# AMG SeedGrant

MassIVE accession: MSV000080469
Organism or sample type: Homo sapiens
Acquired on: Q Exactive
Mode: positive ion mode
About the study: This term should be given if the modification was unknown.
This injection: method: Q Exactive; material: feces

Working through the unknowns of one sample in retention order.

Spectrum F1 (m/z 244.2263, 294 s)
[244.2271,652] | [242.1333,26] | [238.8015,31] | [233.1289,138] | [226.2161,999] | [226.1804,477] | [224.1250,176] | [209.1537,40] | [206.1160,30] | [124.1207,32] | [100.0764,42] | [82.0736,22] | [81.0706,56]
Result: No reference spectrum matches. No confident formula.

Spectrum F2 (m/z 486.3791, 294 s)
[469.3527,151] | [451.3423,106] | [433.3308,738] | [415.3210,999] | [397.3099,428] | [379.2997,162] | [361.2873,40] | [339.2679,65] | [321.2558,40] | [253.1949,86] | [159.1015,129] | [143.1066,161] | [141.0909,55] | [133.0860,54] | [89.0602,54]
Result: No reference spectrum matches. No confident formula. Low-mass fragments fit 159.1015 C8H15O3+, 143.1066 C8H15O2+, 141.0909 C8H13O2+, 133.0860 C6H13O3+, 89.0602 C4H9O2+.

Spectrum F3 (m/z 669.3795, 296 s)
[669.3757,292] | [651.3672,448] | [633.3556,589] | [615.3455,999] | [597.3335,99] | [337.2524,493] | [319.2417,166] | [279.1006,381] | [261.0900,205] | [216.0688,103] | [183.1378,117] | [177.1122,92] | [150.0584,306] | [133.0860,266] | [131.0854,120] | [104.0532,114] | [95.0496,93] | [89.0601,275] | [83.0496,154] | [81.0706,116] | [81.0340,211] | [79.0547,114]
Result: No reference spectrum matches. No confident formula. Low-mass fragments fit 133.0860 C6H13O3+, 131.0854 C10H11+, 95.0496 C6H7O+, 89.0601 C4H9O2+, 83.0496 C5H7O+, 81.0706 C6H9+, 81.0340 C5H5O+, 79.0547 C6H7+.

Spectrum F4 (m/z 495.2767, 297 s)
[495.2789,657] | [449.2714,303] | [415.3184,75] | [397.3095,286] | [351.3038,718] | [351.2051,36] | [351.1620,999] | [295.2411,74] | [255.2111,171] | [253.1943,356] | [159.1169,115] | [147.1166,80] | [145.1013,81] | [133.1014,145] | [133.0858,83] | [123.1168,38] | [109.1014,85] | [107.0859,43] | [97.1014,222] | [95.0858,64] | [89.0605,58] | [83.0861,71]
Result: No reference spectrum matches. No confident formula. Low-mass fragments fit 159.1169 C12H15+, 147.1166 C11H15+, 145.1013 C11H13+, 133.1014 C10H13+, 133.0858 C6H13O3+, 109.1014 C8H13+, 97.1014 C7H13+, 95.0858 C7H11+, 89.0605 C4H9O2+, 83.0861 C6H11+.

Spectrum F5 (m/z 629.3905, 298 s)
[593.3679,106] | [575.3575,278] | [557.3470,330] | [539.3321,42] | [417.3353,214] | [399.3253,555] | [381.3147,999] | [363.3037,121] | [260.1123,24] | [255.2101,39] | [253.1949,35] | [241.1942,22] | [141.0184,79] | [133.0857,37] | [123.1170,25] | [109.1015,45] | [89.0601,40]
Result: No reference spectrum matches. No confident formula. Low-mass fragments fit 141.0184 C6H5O4+.

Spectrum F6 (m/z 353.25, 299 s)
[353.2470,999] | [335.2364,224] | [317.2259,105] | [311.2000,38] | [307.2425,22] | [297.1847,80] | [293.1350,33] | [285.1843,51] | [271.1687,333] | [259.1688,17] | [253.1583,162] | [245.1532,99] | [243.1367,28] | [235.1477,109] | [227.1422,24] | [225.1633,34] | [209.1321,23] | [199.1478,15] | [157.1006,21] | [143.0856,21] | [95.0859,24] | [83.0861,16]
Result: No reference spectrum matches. No confident formula. Low-mass fragments fit 143.0856 C11H11+, 95.0859 C7H11+.

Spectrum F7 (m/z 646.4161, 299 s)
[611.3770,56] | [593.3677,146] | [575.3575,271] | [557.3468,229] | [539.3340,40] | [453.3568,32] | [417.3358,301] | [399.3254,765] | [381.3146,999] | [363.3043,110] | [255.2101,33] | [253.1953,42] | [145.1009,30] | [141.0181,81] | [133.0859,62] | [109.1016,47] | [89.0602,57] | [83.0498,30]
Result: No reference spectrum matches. No confident formula. Low-mass fragments fit 133.0859 C6H13O3+, 89.0602 C4H9O2+.

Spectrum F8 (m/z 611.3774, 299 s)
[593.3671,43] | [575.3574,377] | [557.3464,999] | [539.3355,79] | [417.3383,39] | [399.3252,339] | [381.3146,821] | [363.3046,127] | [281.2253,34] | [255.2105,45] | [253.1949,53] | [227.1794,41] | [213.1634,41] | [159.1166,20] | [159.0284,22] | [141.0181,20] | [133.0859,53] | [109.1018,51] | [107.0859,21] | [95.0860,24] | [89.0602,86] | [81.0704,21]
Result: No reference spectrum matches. No confident formula. Low-mass fragments fit 133.0859 C6H13O3+, 109.1018 C8H13+, 89.0602 C4H9O2+.

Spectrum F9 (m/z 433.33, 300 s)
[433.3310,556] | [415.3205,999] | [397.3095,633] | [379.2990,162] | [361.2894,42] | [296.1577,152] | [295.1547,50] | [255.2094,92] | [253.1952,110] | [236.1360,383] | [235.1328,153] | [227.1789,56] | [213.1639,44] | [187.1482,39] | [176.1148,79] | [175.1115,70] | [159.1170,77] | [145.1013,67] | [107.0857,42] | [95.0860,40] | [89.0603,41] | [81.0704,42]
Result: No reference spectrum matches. No confident formula. Low-mass fragments fit 159.1170 C12H15+, 145.1013 C11H13+.

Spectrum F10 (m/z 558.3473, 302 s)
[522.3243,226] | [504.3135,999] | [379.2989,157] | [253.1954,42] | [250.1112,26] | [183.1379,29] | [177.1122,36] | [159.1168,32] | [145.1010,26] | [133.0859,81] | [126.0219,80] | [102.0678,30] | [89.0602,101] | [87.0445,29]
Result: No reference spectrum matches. No confident formula. Low-mass fragments fit 133.0859 C6H13O3+, 89.0602 C4H9O2+.

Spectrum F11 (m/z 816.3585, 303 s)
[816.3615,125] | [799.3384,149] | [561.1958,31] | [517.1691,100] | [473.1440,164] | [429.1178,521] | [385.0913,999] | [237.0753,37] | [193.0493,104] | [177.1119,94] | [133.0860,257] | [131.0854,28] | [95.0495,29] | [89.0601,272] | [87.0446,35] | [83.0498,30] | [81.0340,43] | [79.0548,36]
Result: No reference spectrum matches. No confident formula. Low-mass fragments fit 133.0860 C6H13O3+, 89.0601 C4H9O2+.

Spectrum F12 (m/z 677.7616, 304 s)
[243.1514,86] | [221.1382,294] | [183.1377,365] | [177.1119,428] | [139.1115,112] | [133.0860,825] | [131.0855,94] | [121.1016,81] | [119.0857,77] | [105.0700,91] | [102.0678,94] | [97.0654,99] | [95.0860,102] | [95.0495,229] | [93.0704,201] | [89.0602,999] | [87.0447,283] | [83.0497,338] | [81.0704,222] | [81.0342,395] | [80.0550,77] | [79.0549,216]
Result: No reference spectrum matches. No confident formula. Low-mass fragments fit 133.0860 C6H13O3+, 131.0855 C10H11+, 121.1016 C9H13+, 119.0857 C9H11+, 105.0700 C8H9+, 97.0654 C6H9O+, 95.0860 C7H11+, 95.0495 C6H7O+, 93.0704 C7H9+, 89.0602 C4H9O2+, 87.0447 C4H7O2+, 83.0497 C5H7O+, 81.0704 C6H9+, 81.0342 C5H5O+, 79.0549 C6H7+.

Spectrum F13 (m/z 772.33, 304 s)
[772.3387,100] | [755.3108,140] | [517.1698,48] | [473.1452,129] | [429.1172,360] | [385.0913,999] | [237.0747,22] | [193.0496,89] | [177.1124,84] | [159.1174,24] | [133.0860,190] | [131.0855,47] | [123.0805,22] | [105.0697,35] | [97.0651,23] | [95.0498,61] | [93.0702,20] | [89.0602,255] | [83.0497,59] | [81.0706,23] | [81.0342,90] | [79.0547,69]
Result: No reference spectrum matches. No confident formula. Low-mass fragments fit 133.0860 C6H13O3+, 95.0498 C6H7O+, 89.0602 C4H9O2+, 83.0497 C5H7O+, 81.0342 C5H5O+, 79.0547 C6H7+.

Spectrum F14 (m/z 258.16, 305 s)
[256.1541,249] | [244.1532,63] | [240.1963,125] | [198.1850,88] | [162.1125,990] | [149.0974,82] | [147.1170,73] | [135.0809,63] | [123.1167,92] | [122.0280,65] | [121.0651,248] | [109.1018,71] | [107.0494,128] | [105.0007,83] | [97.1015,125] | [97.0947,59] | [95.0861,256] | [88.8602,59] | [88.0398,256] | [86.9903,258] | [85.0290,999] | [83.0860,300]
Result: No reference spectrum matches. No confident formula. Low-mass fragments fit 147.1170 C11H15+, 135.0809 C9H11O+, 123.1167 C9H15+, 121.0651 C8H9O+, 109.1018 C8H13+, 107.0494 C7H7O+, 97.1015 C7H13+, 95.0861 C7H11+, 83.0860 C6H11+.

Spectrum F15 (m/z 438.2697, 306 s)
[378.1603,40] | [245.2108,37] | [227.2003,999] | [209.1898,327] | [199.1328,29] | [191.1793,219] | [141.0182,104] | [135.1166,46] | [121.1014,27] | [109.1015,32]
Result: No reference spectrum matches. No confident formula.

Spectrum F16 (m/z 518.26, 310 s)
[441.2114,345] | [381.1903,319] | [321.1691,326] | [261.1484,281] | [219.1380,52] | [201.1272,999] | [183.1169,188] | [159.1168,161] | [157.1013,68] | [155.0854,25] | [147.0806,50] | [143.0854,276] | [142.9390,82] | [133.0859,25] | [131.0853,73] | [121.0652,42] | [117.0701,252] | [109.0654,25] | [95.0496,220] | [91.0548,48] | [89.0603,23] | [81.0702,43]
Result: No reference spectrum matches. No confident formula. Low-mass fragments fit 159.1168 C12H15+, 157.1013 C12H13+, 143.0854 C11H11+, 131.0853 C10H11+, 117.0701 C9H9+, 95.0496 C6H7O+.

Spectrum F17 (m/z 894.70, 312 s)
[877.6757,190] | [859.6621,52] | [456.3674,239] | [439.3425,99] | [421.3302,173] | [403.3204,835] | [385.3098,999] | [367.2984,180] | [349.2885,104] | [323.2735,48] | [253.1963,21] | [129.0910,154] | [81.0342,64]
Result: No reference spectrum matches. No confident formula. Low-mass fragments fit 129.0910 C7H13O2+, 81.0342 C5H5O+.

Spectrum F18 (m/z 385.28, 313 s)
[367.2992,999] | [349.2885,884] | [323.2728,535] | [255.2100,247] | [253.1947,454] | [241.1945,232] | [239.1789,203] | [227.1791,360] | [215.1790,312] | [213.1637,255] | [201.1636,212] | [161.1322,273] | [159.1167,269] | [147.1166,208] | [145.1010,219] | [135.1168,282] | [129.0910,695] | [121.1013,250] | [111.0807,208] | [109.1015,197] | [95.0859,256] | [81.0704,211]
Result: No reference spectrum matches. No confident formula. Low-mass fragments fit 161.1322 C12H17+, 159.1167 C12H15+, 147.1166 C11H15+, 145.1010 C11H13+, 135.1168 C10H15+, 129.0910 C7H13O2+, 121.1013 C9H13+, 111.0807 C7H11O+, 109.1015 C8H13+, 95.0859 C7H11+, 81.0704 C6H9+.

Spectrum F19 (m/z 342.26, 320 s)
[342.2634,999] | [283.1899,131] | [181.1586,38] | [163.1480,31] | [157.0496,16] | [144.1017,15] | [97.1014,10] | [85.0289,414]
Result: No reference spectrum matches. No confident formula. Low-mass fragments fit 85.0289 C4H5O2+.

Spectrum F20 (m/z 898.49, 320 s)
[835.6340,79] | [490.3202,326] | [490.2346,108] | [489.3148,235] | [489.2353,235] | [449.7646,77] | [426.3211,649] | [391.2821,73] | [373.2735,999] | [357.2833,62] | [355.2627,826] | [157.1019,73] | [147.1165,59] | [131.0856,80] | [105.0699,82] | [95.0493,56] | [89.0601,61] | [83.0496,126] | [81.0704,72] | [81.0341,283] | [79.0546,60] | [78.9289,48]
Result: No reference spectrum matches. No confident formula. Low-mass fragments fit 157.1019 C12H13+, 147.1165 C11H15+, 131.0856 C10H11+, 105.0699 C8H9+, 95.0493 C6H7O+, 89.0601 C4H9O2+, 83.0496 C5H7O+, 81.0704 C6H9+, 81.0341 C5H5O+, 79.0546 C6H7+.

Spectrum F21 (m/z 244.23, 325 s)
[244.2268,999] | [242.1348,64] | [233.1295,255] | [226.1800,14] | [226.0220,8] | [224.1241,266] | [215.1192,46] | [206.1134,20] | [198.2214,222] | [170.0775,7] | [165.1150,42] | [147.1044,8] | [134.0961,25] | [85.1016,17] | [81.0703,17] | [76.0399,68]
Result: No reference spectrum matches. No confident formula.

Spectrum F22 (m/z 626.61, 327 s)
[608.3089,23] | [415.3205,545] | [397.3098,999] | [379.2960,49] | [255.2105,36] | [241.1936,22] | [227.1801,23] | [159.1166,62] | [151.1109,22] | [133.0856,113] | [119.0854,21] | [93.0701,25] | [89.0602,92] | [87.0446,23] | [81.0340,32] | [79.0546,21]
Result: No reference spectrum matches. No confident formula. Low-mass fragments fit 159.1166 C12H15+, 89.0602 C4H9O2+.
